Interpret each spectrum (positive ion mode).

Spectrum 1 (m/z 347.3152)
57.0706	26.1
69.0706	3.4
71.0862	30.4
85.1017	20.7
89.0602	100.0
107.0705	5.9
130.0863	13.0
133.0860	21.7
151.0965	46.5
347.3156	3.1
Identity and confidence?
Tentatively 2-[2-(2-tetradecoxyethoxy)ethoxy]ethanol, CCCCCCCCCCCCCCOCCOCCOCCO or a related isomer (C20H42O4, [M+H]+). Retention time: 695 s.
Candidates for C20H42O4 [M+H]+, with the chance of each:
  2-[2-(2-tetradecoxyethoxy)ethoxy]ethanol, CCCCCCCCCCCCCCOCCOCCOCCO: 0.53
  something else: 0.47
Assigned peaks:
  57.0706: C4H9+
  71.0862: C5H11+
  85.1017: C6H13+
  107.0705: C4H11O3+
  151.0965: C6H15O4+ (loss of C14H28)
  347.3156: precursor

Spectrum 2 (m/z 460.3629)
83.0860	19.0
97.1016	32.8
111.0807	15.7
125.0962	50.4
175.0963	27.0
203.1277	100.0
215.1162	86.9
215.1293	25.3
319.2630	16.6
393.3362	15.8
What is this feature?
Tentative composition C25H50NO6+. Retention time: 698 s.
Assigned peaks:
  83.0860: C6H11+
  97.1016: C7H13+
  111.0807: C7H11O+
  125.0962: C8H13O+
  175.0963: C8H15O4+
  203.1277: C10H19O4+

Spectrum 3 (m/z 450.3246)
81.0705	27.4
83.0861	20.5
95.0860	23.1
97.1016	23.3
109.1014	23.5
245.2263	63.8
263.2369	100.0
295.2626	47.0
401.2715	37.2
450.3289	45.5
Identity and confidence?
Tentative composition C23H48NO5S+. Retention time: 695 s.
Assigned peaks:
  81.0705: C6H9+
  83.0861: C6H11+
  95.0860: C7H11+
  97.1016: C7H13+
  109.1014: C8H13+
  245.2263: C18H29+
  450.3289: precursor

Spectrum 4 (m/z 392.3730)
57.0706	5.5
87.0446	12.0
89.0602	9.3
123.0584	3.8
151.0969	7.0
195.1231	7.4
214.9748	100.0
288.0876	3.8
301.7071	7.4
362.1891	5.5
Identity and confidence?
Fragments with one fitting formula: 151.0969 C6H15O4+, 89.0602 C4H9O2+, 87.0446 C4H7O2+. Retention time: 696 s.

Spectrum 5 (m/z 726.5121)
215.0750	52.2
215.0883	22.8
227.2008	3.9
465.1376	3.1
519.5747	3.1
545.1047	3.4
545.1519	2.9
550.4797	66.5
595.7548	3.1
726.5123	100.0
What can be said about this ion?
Ion formula C38H73NNaO10+; adduct and structure open. This ion alone may not settle the call. Retention time: 698 s.

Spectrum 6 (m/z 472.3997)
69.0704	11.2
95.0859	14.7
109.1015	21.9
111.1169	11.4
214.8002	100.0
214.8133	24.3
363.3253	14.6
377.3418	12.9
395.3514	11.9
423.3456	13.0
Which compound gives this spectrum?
Ion formula C27H54NO5+; adduct and structure open. This scan alone may not settle the call. Retention time: 697 s.

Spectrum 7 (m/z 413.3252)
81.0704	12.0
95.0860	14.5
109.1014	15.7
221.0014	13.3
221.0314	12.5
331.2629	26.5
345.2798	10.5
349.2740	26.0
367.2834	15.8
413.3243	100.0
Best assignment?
Mass differences fit C2H6O to 367.2834. Fragments with one fitting formula: 109.1014 C8H13+, 95.0860 C7H11+, 81.0704 C6H9+. Retention time: 699 s.

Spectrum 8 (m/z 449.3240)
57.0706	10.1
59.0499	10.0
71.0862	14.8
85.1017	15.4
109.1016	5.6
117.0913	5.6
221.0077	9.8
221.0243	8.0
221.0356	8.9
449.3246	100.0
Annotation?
Likely formula C25H46O5 ([M+Na]+, ion C25H46NaO5+). This ion alone may not settle the call. Retention time: 698 s.
Assigned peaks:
  57.0706: C4H9+
  59.0499: C3H7O+
  71.0862: C5H11+
  85.1017: C6H13+
  109.1016: C8H13+
  117.0913: C6H13O2+
  449.3246: precursor

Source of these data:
Source given for the study: environmental samples
Study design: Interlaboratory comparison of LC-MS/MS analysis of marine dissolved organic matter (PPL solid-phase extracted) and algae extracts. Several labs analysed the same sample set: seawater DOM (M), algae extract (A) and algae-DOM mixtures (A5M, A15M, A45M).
Material: algae extract 5% in marine DOM
Extract: PPL solid-phase extraction
Method: laboratory 8
Study: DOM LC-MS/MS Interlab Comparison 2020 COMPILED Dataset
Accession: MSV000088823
